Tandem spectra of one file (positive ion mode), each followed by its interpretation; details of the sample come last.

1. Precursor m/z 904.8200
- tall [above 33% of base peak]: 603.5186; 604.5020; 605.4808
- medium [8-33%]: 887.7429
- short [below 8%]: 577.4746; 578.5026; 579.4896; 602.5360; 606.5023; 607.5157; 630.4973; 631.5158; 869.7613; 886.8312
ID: Ion formula C57H108NO6+; adduct and structure open. The selected precursor is its M+2 isotope peak. Observed at 28.1 min.

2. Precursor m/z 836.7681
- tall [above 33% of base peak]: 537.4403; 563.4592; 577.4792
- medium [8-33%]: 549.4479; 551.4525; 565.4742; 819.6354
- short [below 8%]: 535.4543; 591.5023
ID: Ion formula probably C52H102NO6+. Some main peaks are unassigned, so the spectrum may be mixed. Observed at 27.9 min.

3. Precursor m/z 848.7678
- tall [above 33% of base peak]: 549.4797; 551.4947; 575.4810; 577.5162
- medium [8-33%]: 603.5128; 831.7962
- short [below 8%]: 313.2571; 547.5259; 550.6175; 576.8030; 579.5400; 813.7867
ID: Ion formula C53H102NO6+; adduct and structure open. This scan alone may not settle the call. Observed at 27.9 min.

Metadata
Organism or sample type: Homo sapiens
Acquired on: LTQ Velos ETD
Study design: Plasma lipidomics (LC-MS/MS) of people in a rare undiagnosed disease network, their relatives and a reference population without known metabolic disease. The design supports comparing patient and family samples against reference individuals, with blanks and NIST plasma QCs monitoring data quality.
Material: blood plasma
Method: LC-MS/MS lipidomics positive mode
Clinical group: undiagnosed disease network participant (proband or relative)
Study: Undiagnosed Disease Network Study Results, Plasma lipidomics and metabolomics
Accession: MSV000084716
